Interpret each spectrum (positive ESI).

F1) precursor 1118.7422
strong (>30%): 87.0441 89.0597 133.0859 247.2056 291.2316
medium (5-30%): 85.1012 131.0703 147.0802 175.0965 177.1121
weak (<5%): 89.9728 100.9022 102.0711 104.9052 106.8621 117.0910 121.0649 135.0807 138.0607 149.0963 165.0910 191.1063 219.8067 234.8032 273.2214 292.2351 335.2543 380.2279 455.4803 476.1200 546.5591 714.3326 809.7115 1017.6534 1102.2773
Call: Small ions: 133.0859 C6H13O3+, 131.0703 C6H11O3+, 89.0597 C4H9O2+, 87.0441 C4H7O2+, 85.1012 C6H13+. Possible markers: 133.0859 (polyethylene glycol unit), 89.0597 (polyethylene glycol unit). It comes off at 13.1 min.

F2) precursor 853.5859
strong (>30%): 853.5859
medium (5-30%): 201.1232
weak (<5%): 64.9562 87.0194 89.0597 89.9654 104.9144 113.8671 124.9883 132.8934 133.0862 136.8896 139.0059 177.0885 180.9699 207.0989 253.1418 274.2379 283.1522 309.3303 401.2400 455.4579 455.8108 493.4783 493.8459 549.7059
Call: Small ions: 133.0862 C6H13O3+, 89.0597 C4H9O2+. Possible markers: 89.0597 (polyethylene glycol unit). It comes off at 12.7 min.

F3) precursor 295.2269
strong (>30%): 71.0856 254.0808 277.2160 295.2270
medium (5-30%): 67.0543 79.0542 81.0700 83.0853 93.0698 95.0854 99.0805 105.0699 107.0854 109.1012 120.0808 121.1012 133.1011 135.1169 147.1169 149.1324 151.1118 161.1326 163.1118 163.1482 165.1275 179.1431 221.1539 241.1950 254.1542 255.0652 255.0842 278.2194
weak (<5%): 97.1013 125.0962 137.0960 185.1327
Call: Neutral losses: H2O to 277.2160. Small ions: 165.1275 C11H17O+, 163.1482 C12H19+, 163.1118 C11H15O+, 161.1326 C12H17+, 151.1118 C10H15O+, 149.1324 C11H17+, 147.1169 C11H15+, 135.1169 C10H15+, 133.1011 C10H13+, 121.1012 C9H13+, 109.1012 C8H13+, 107.0854 C8H11+, 105.0699 C8H9+, 99.0805 C6H11O+, 95.0854 C7H11+, 93.0698 C7H9+, 83.0853 C6H11+, 81.0700 C6H9+, 79.0542 C6H7+, 71.0856 C5H11+, 67.0543 C5H7+. It comes off at 13.0 min.

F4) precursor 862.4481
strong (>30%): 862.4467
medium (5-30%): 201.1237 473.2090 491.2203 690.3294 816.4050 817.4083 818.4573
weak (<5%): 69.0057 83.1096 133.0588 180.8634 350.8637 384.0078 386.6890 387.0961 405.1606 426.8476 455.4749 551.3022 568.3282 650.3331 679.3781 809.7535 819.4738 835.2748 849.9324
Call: Neutral losses: CO2 to 818.4573, C2H6O to 816.4050. It comes off at 12.8 min.

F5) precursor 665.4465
strong (>30%): 565.4297 665.4455 [C33H62N4NaO8+ precursor]
medium (5-30%): 115.0865 [C5H11N2O+] 365.3135 423.2215 [C18H32N4NaO6+] 465.3307 566.4331
weak (<5%): 70.0652 87.0440 89.0596 89.9698 123.0890 133.0860 154.9906 163.9731 177.1120 201.1239 223.1056 [C9H16N2NaO3+] 240.1080 320.8192 323.2055 366.3185 378.1058 397.3418 424.2300 [C20H35NNaO7+] 447.3203 455.4774 466.3351 473.5055 539.5287 546.1182 597.1548 598.3298 626.8832 662.2928
Call: Ion formula probably C33H62N4NaO8+. Another ion of the same compound would help confirm this. (p = 0.76). It comes off at 12.8 min.

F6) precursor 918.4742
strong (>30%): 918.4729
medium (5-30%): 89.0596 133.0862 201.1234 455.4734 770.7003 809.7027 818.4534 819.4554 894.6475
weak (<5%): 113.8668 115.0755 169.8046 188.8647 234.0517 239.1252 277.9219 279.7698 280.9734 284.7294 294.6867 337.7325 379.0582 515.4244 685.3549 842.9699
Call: Small ions: 133.0862 C6H13O3+, 115.0755 C6H11O2+, 89.0596 C4H9O2+. Possible markers: 133.0862 (polyethylene glycol unit), 89.0596 (polyethylene glycol unit). It comes off at 12.8 min.

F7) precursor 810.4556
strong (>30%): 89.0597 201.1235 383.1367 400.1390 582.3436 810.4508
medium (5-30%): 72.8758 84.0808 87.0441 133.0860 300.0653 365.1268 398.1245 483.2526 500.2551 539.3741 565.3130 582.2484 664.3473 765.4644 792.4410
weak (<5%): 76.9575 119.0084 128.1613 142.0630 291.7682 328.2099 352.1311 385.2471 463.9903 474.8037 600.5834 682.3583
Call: Small ions: 133.0860 C6H13O3+, 89.0597 C4H9O2+, 87.0441 C4H7O2+, 84.0808 C5H10N+. Possible markers: 133.0860 (polyethylene glycol unit), 89.0597 (polyethylene glycol unit). It comes off at 12.8 min.

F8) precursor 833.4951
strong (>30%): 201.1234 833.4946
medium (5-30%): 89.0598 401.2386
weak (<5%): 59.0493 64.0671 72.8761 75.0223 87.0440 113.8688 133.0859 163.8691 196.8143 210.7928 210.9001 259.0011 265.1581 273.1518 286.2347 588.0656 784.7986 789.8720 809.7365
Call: Small ions: 89.0598 C4H9O2+, 87.0440 C4H7O2+, 59.0493 C3H7O+. Possible markers: 89.0598 (polyethylene glycol unit). It comes off at 12.7 min.

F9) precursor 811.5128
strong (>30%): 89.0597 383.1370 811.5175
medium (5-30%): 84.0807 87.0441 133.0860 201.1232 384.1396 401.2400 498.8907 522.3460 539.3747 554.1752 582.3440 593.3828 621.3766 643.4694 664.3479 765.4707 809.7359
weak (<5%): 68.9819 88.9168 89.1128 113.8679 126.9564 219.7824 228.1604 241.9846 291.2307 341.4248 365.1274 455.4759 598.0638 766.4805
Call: Neutral losses: C2H6O to 765.4707. Small ions: 133.0860 C6H13O3+, 89.0597 C4H9O2+, 87.0441 C4H7O2+, 84.0807 C5H10N+. Possible markers: 133.0860 (polyethylene glycol unit), 89.0597 (polyethylene glycol unit), 84.0807 (lysine or pipecolate immonium). It comes off at 12.8 min.

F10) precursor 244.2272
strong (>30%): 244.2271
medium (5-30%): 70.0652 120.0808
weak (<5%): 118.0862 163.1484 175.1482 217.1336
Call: Ion C14H30NO2+, likely [M+H]+ of C14H29NO2; structure open. It comes off at 13.0 min.

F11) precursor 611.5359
strong (>30%): 115.0866 [C5H11N2O+] 351.2998 [C21H39N2O2+]
medium (5-30%): 70.0652 [C4H8N+] 87.0442 [C4H7O2+] 89.0597 133.0860 201.1233 [C9H17N2O3+] 333.2896 [C21H37N2O+] 337.2842 [C20H37N2O2+] 355.2948 [C20H39N2O3+] 357.3109 [C20H41N2O3+] 369.3109 [C21H41N2O3+] 611.5350 [C36H71N2O5+ precursor]
weak (<5%): 71.0856 81.0699 84.0807 109.1012 116.0707 121.0648 133.0971 141.0655 157.0972 159.0764 177.1122 247.2050 283.1290 291.2316 [C19H31O2+] 319.2746 338.2690 352.2840 [C21H38NO3+] 352.3044 370.3148 371.3259 373.3059 387.3217 [C21H43N2O4+] 411.3221
Call: Ion C36H71N2O5+, likely [M+H]+ of C36H70N2O5; structure open. Class: Carboxylic acids and derivatives. (p = 0.96). It comes off at 13.0 min.
Ranked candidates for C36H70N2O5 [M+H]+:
CCCCCCCCCCCCCCCC(=O)OC(CCCCCCC)CCCCCCC(=O)NC(CCCN)C(=O)O (9%)
CCCCCCCCCCCCCC(CC(=O)NC(CCCN)C(=O)O)OC(=O)CCCCCCCCCCCC(C)C (in silico) (4%)
none of these (87%)

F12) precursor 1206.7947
strong (>30%): 87.0440 [C4H7O2+] 89.0597 [C4H9O2+] 133.0858 [C6H13O3+] 291.2317 [C19H31O2+]
medium (5-30%): 121.0648 [C8H9O+] 131.0704 [C6H11O3+] 147.0805 [C10H11O+] 175.0966 [C8H15O4+] 177.1122 [C8H17O4+] 247.2052 [C17H27O+] 809.7372
weak (<5%): 85.1012 [C6H13+] 89.9670 111.1056 117.0913 [C6H13O2+] 127.0443 149.0963 165.0908 [C10H13O2+] 180.1834 224.0620 273.2222 [C19H29O+] 307.1140 407.2371 [C30H31O+] 490.2921 527.2330 1067.2250
Call: [M+NH4]+ of C59H112O23; best candidate, uncertain: CCCCCCCCCc1ccc(OCCOCCOCCOCCOCCOCCOCCOCCOCCOCCOCCOCCOCCOCCOCCOCCOCCOCCOCCOCCOCCOCCO)cc1. (p = 0.68). It comes off at 13.0 min.
Ranked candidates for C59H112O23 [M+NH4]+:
CCCCCCCCCc1ccc(OCCOCCOCCOCCOCCOCCOCCOCCOCCOCCOCCOCCOCCOCCOCCOCCOCCOCCOCCOCCOCCOCCO)cc1 (68%)
none of these (32%)

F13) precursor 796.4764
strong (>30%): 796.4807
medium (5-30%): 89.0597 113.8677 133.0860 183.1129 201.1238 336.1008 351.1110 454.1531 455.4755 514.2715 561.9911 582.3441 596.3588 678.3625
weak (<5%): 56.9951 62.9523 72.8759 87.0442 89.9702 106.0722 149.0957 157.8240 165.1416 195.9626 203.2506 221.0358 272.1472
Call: Small ions: 133.0860 C6H13O3+, 89.0597 C4H9O2+, 87.0442 C4H7O2+. Possible markers: 133.0860 (polyethylene glycol unit), 89.0597 (polyethylene glycol unit). It comes off at 12.8 min.

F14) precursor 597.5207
strong (>30%): 115.0866 [C5H11N2O+] 337.2842 [C20H37N2O2+] 355.2949 [C20H39N2O3+]
medium (5-30%): 70.0652 [C4H8N+] 177.0884 201.1234 [C9H17N2O3+] 207.0989 319.2740 [C20H35N2O+] 323.2687 [C19H35N2O2+] 338.2688 [C20H36NO3+] 341.2794 [C19H37N2O3+] 357.3106 [C20H41N2O3+] 597.5193 [C35H69N2O5+ precursor]
weak (<5%): 83.0855 84.0807 116.0705 116.0899 133.0972 141.0658 157.0973 159.0766 209.1902 223.2054 [C15H27O+] 253.1407 283.1513 338.2884 351.2999 356.2990 359.2900 369.3117 373.3062 [C20H41N2O4+] 397.3065 401.2397 455.3375 456.3404 579.5080
Call: [M+H]+ of C35H68N2O5; a weak lead is 5-amino-2-(7-octadecanoyloxydodecanoylamino)pentanoic acid, CCCCCCCCCCCCCCCCCC(=O)OC(CCCCC)CCCCCC(=O)NC(CCCN)C(=O)O or something close to it. Class: Carboxylic acids and derivatives. (p = 0.53). It comes off at 12.8 min.

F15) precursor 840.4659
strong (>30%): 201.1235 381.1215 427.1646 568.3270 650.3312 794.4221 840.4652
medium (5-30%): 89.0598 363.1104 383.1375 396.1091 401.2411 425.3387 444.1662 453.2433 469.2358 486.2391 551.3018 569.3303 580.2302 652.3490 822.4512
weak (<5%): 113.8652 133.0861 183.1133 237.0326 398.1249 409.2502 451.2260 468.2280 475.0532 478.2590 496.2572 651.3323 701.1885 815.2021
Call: Neutral losses: C2H6O to 794.4221. Small ions: 133.0861 C6H13O3+, 89.0598 C4H9O2+. It comes off at 12.7 min.

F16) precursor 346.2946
strong (>30%): 60.0446 [C2H6NO+] 265.2524 [C18H33O+] 282.2790 [C18H36NO+] 292.2633 [C19H34NO+] 300.2897 [C18H38NO2+] 310.2737 [C19H36NO2+] 328.2844 [C19H38NO3+]
medium (5-30%): 67.0543 [C5H7+] 81.0698 [C6H9+] 93.0698 [C7H9+] 95.0855 [C7H11+] 109.1011 [C8H13+] 121.1012 [C9H13+] 135.1167 [C10H15+] 149.1326 [C11H17+] 247.2421 [C18H31+] 264.2688 [C18H34N+] 266.2558 270.2792 [C17H36NO+] 280.2635 [C18H34NO+] 283.2823 293.2670 305.2088 329.2874
weak (<5%): 69.0698 79.0542 [C6H7+] 83.0855 [C6H11+] 88.0393 [C3H6NO2+] 97.1011 [C7H13+] 107.0855 113.8676 123.1168 201.1232 211.2064 [C14H27O+] 301.2936 311.2770
Call: [M+H]+ of C19H39NO4; a weak lead is N-[(2S,3S,4R)-1,3,4-trihydroxyoctadecan-2-yl]formamide, CCCCCCCCCCCCCCC(O)C(O)C(CO)NC=O or something close to it. (p = 0.50). It comes off at 13.1 min.
Ranked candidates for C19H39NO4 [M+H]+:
N-[(2S,3S,4R)-1,3,4-trihydroxyoctadecan-2-yl]formamide, CCCCCCCCCCCCCCC(O)C(O)C(CO)NC=O (11%)
none of these (89%)

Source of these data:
Species: Micromonospora chokoriensis
MS platform: Q Exactive
Study design: Micromonospora chokoriensis strains were grown on A1 agar and extracted to look for desferrioxamine and ferrioxamine siderophores.
Medium: A1 agar
Method: Q Exactive
Extract: Bligh and Dyer extraction, lower layer, methanol reconstituted
Project: Micromonospora DesFerrioxamines
